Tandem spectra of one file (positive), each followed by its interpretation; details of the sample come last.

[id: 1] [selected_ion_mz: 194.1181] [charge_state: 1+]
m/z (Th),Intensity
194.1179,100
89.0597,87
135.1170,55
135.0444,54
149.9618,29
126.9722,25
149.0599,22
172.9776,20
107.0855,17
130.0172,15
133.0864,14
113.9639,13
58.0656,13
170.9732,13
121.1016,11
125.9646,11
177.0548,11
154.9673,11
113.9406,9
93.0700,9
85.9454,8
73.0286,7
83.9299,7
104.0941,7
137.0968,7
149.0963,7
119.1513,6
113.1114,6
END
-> Best ion formula, uncertain: C11H16NO2+. A better scan would help confirm this. Estimated probability 0.90. Eluted at 3.2 min.
Fragment ions: 58.0656: C3H8N+ loss of C8H8O2; 73.0286: C3H5O2+ loss of C8H11N; 93.0700: C7H9+ loss of C4H7NO2; 107.0855: C8H11+ loss of C3H5NO2; 121.1016: C9H13+ loss of C2H3NO2; 135.0444: C8H7O2+ loss of C3H9N; 135.1170: C10H15+ loss of CHNO2; 137.0968: C9H13O+ loss of C2H3NO; 149.0599: C9H9O2+ loss of C2H7N; 149.0963: C10H13O+ loss of CH3NO; 194.1179: C11H16NO2+ (precursor)

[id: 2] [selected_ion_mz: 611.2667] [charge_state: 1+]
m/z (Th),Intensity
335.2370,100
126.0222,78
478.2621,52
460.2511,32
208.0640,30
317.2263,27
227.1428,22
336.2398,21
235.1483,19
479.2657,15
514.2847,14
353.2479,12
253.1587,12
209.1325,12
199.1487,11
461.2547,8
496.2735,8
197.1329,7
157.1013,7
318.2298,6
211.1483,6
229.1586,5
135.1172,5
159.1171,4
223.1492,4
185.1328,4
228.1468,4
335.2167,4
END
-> Ion C26H47N2O10S2+, likely [M+NH4]+ of C26H43NO10S2; structure open. Estimated probability 0.83. Eluted at 3.2 min.
Fragment ions: 126.0222: C2H8NO3S+; 135.1172: C10H15+; 157.1013: C12H13+; 159.1171: C12H15+; 185.1328: C14H17+; 197.1329: C15H17+; 199.1487: C15H19+; 208.0640: C7H14NO4S+; 211.1483: C16H19+; 223.1492: C17H19+; 227.1428: C16H19O+; 229.1586: C16H21O+; 460.2511: C23H40O7S+•; 514.2847: C26H44NO7S+ loss of H3NO3S

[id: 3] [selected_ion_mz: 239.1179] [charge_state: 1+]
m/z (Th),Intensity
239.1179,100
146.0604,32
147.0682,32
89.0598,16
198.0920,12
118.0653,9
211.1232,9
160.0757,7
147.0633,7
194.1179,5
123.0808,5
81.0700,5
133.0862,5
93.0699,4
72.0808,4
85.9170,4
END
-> Probably not a sample metabolite as such: calcium adduct ion, CaC9H19N4O+. Estimated probability 0.51. Eluted at 3.2 min.

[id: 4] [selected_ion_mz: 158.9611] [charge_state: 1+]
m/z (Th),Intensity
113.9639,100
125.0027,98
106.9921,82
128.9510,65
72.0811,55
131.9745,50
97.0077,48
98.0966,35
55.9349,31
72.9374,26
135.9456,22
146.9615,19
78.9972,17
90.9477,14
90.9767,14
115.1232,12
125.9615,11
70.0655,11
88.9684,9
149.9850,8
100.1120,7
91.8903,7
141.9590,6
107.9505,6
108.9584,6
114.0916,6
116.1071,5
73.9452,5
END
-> Reads as inorganic or metal-containing ion. Estimated probability 0.80. Eluted at 3.2 min.

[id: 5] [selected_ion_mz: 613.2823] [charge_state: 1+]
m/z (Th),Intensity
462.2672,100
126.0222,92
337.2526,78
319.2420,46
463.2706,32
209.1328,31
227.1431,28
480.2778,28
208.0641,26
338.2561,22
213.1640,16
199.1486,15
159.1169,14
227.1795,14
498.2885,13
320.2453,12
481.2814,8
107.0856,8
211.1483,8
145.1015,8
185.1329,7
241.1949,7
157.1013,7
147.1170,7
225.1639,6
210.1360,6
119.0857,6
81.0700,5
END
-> Tentatively 3-Sulfocholyltaurine, CC(CCC(=O)NCCS(=O)(=O)O)C1CCC2C3C(O)CC4CC(OS(=O)(=O)O)CCC4(C)C3CC(O)C12C or a related isomer (C26H45NO10S2, [M+NH4]+). Estimated probability 0.52. Eluted at 3.2 min.
Fragment ions: 81.0700: C6H9+; 107.0856: C8H11+; 119.0857: C9H11+; 126.0222: C2H8NO3S+; 145.1015: C11H13+; 147.1170: C11H15+; 157.1013: C12H13+; 159.1169: C12H15+; 185.1329: C14H17+; 199.1486: C15H19+; 208.0641: C7H14NO4S+; 211.1483: C16H19+; 213.1640: C16H21+; 225.1639: C17H21+; 227.1431: C16H19O+; 227.1795: C17H23+; 241.1949: C18H25+
Possible structures for C26H45NO10S2 [M+NH4]+ (probability): 3-Sulfocholyltaurine, CC(CCC(=O)NCCS(=O)(=O)O)C1CCC2C3C(O)CC4CC(OS(=O)(=O)O)CCC4(C)C3CC(O)C12C 0.36; CC(CCC(=O)NCCS(=O)(=O)O)C1CCC2C3C(OS(=O)(=O)O)CC4CC(O)CCC4(C)C3CC(O)C12C 0.10; something else 0.54

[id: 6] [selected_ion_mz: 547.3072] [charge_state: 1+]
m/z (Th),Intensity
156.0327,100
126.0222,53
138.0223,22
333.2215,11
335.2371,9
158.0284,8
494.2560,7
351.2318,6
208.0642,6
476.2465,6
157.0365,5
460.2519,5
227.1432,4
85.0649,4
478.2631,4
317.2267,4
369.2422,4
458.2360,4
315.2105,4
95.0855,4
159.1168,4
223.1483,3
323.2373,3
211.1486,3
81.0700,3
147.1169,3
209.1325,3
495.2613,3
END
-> Best ion formula, uncertain: C26H47N2O8S+. A better scan would help confirm this. Estimated probability 0.67. Eluted at 3.2 min.
Fragment ions: 85.0649: C5H9O+; 126.0222: C2H8NO3S+; 138.0223: C3H8NO3S+; 156.0327: C3H10NO4S+; 208.0642: C7H14NO4S+; 227.1432: C16H19O+; 476.2465: C26H38NO5S+ loss of H9NO3; 494.2560: C26H40NO6S+ loss of 2 H2O + NH3

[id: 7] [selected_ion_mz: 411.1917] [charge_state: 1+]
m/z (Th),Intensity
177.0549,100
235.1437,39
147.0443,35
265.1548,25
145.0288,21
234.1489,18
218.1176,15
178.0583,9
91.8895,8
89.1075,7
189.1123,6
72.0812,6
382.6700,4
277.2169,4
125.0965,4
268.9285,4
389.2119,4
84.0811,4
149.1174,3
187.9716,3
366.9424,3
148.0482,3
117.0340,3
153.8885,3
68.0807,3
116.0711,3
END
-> [M+H]+ of C23H26N2O5; best candidate, uncertain: COc1cc(C=CC(=O)NCCCCNC(=O)C=Cc2ccc(O)cc2)ccc1O. Class: Cinnamic acids and derivatives. Estimated probability 0.70. Eluted at 3.3 min.
Fragment ions: 72.0812: C4H10N+; 89.1075: C4H13N2+; 145.0288: C9H5O2+; 147.0443: C9H7O2+; 177.0549: C10H9O3+; 189.1123: C9H17O4+; 218.1176: C13H16NO2+ loss of C10H11NO3; 234.1489: C14H20NO2+ loss of C9H7NO3; 235.1437: C13H19N2O2+ loss of C10H8O3; 265.1548: C14H21N2O3+ loss of C9H6O2
Possible structures for C23H26N2O5 [M+H]+ (probability): COc1cc(C=CC(=O)NCCCCNC(=O)C=Cc2ccc(O)cc2)ccc1O 0.70; Coumaroyl feruloylputrescine, COc1cc(C=CC(=O)N(CCCCN)C(=O)C=Cc2ccc(O)cc2)ccc1O 0.04; something else 0.26

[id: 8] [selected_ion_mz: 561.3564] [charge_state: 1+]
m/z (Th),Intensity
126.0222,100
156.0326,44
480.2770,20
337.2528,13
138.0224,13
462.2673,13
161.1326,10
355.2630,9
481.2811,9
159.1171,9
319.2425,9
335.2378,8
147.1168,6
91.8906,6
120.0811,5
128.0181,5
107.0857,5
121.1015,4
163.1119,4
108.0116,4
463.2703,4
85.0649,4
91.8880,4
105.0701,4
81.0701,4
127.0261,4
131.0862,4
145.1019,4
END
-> Ion C28H53N2O7S+, likely [M+NH4]+ of C28H49NO7S; structure open. A better scan would help confirm this. Estimated probability 0.90. Eluted at 3.3 min.
Fragment ions: 85.0649: C5H9O+; 107.0857: C8H11+; 108.0116: C2H6NO2S+; 120.0811: C8H10N+; 121.1015: C9H13+; 126.0222: C2H8NO3S+; 138.0224: C3H8NO3S+; 147.1168: C11H15+; 156.0326: C3H10NO4S+; 159.1171: C12H15+; 161.1326: C12H17+; 163.1119: C11H15O+; 319.2425: C16H35N2O2S+; 335.2378: C16H35N2O3S+; 337.2528: C16H37N2O3S+; 462.2673: C26H40NO4S+ loss of C2H13NO3; 480.2770: C26H42NO5S+ loss of C2H11NO2
Possible structures for C28H49NO7S [M+NH4]+ (probability): CCC1C(O)C2C3CCC(C(C)CCC(=O)NCCS(=O)(=O)O)C3(C)CC(O)C2C2(C)CCC(O)CC12 0.15; CCOC1CC2CC(O)CCC2(C)C2CC(O)C3(C)C(C(C)CCC(=O)NCCS(=O)(=O)O)CCC3C12 (in silico) 0.04; CCOC1CCC2(C)C(C1)CC(O)C1C2CC(O)C2(C)C(C(C)CCC(=O)NCCS(=O)(=O)O)CCC12 (in silico) 0.04; something else 0.77

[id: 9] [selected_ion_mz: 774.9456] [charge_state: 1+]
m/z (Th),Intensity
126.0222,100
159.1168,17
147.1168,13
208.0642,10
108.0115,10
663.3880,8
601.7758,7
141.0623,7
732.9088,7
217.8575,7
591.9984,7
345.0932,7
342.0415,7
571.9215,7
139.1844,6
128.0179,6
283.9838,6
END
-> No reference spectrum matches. Formula: undetermined. Low-mass fragments fit 159.1168 C12H15+, 147.1168 C11H15+. Eluted at 3.4 min.

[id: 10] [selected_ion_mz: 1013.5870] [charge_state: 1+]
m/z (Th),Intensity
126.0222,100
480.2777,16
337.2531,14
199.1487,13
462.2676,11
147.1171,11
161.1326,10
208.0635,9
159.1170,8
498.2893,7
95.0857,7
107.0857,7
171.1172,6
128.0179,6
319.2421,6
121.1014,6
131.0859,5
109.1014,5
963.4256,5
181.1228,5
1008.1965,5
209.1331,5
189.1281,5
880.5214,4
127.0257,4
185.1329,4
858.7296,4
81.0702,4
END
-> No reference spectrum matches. Formula: undetermined. Low-mass fragments fit 171.1172 C13H15+, 161.1326 C12H17+, 159.1170 C12H15+, 147.1171 C11H15+, 131.0859 C10H11+, 121.1014 C9H13+, 107.0857 C8H11+, 95.0857 C7H11+. Eluted at 3.4 min.

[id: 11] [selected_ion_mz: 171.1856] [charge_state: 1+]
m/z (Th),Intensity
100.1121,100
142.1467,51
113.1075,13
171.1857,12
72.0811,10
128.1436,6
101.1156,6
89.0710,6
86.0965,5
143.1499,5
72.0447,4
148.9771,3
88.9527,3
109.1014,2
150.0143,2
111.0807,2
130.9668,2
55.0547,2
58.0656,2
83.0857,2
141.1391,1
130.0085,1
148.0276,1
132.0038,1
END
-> Ion C10H23N2+, likely [M+H]+ of C10H22N2; structure open. Estimated probability 0.89. Eluted at 3.4 min.
Fragment ions: 72.0811: C4H10N+ loss of C6H13N; 86.0965: C5H12N+ loss of C5H11N; 100.1121: C6H14N+ loss of C4H9N; 113.1075: C6H13N2+ loss of C4H10; 128.1436: C8H18N+ loss of C2H5N; 171.1857: C10H23N2+ (precursor)
Possible structures for C10H22N2 [M+H]+ (probability): N,N,N',N'-tetraethylethene-1,2-diamine, CCN(C=CN(CC)CC)CC 0.17; something else 0.83

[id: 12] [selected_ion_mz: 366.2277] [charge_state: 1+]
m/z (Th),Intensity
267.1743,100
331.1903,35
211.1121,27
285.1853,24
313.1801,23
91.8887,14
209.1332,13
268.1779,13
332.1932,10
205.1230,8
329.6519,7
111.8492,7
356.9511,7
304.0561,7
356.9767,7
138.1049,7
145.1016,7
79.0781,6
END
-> Ion C20H32NO5+, likely [M+NH4]+ of C20H28O5; structure open. A better scan would help confirm this. Estimated probability 0.88. Eluted at 3.4 min.
Fragment ions: 145.1016: C11H13+; 205.1230: C13H17O2+ loss of C7H15NO3; 267.1743: C19H23O+ loss of CH9NO4; 285.1853: C19H25O2+ loss of CH7NO3; 313.1801: C20H25O3+ loss of 2 H2O + NH3; 331.1903: C20H27O4+ loss of H2O + NH3

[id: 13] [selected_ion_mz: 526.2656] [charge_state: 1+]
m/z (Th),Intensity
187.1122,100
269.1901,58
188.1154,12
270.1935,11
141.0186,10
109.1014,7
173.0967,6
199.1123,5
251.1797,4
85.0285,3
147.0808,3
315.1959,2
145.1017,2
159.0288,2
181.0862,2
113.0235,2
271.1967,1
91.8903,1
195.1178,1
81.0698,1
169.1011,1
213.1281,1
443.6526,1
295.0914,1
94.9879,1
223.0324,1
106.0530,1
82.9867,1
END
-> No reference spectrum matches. Formula: undetermined. Low-mass fragments fit 141.0186 C6H5O4+, 109.1014 C8H13+. Eluted at 3.4 min.

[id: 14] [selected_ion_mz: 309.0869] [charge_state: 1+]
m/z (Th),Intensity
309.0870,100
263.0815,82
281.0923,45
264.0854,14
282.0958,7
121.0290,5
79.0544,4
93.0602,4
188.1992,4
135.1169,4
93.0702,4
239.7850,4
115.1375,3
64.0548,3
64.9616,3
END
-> [M+H]+ of C17H12N2O4, probably Flazin, O=C(O)c1cc2c([nH]c3ccccc32)c(-c2ccc(CO)o2)n1. Estimated probability 0.74. Eluted at 3.5 min.
Fragment ions: 79.0544: C6H7+; 121.0290: C7H5O2+ loss of C10H8N2O2; 263.0815: C16H11N2O2+ loss of CH2O2; 281.0923: C16H13N2O3+ loss of CO; 309.0870: C17H13N2O4+ (precursor)
Possible structures for C17H12N2O4 [M+H]+ (probability): Flazin, O=C(O)c1cc2c([nH]c3ccccc32)c(-c2ccc(CO)o2)n1 0.74; something else 0.26

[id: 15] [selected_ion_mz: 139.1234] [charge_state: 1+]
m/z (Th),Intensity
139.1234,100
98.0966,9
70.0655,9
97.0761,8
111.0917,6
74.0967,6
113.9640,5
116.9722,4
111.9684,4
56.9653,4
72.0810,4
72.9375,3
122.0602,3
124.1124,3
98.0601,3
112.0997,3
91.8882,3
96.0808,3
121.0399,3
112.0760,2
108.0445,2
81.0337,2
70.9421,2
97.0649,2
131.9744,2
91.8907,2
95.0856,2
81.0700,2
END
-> Best ion formula, uncertain: C8H15N2+. Eluted at 3.5 min.

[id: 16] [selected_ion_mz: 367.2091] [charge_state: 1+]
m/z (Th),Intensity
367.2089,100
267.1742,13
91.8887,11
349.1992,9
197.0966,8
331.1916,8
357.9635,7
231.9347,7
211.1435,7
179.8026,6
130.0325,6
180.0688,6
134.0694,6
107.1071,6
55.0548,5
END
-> The ion is C18H32NaO6+. A better scan would help confirm this. Eluted at 3.5 min.

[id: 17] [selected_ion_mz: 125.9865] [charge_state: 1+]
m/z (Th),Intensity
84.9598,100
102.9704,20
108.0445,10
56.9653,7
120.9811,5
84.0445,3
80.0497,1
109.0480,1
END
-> Probably not a sample metabolite as such: calcium adduct ion, CaC3H4NO2+. Estimated probability 0.65. Eluted at 3.5 min.

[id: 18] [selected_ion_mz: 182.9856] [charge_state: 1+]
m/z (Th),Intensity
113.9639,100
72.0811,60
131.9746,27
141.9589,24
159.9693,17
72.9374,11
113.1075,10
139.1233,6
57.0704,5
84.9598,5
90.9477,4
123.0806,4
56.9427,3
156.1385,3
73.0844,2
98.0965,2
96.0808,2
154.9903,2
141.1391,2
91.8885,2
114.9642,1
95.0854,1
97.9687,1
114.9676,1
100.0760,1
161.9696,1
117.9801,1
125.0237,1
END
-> Probably not a sample metabolite as such: iron adduct ion, FeC5H7N2O2+. Estimated probability 0.82. Eluted at 3.6 min.

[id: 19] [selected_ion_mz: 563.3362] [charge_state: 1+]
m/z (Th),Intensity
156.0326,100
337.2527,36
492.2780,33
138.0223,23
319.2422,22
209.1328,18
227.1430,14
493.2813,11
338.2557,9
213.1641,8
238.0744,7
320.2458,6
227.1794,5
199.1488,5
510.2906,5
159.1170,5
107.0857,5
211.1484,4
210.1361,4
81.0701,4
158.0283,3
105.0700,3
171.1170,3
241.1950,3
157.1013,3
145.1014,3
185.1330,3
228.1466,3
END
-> [M+NH4]+ of C27H47NO8S, probably CC(CCC(=O)NC(CO)CS(=O)(=O)O)C1CCC2C3C(O)CC4CC(O)CCC4(C)C3CC(O)C12C. Estimated probability 0.70. Eluted at 3.6 min.
Fragment ions: 107.0857: C8H11+; 138.0223: C3H8NO3S+; 156.0326: C3H10NO4S+; 159.1170: C12H15+; 199.1488: C15H19+; 211.1484: C16H19+; 213.1641: C16H21+; 227.1430: C16H19O+; 227.1794: C17H23+; 238.0744: C8H16NO5S+ (piece *C(C)CCC(=O)NC(CO)CS(=O)(=O)O); 492.2780: C27H42NO5S+ loss of H9NO3; 510.2906: C27H44NO6S+ loss of 2 H2O + NH3
Possible structures for C27H47NO8S [M+NH4]+ (probability): CC(CCC(=O)NC(CO)CS(=O)(=O)O)C1CCC2C3C(O)CC4CC(O)CCC4(C)C3CC(O)C12C 0.70; something else 0.30

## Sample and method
Source: Mus musculus
Mass spectrometer: Q Exactive
Material: feces
Treatment: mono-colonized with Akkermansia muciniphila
Dataset: Mono-Colonized GF Reporter Mice
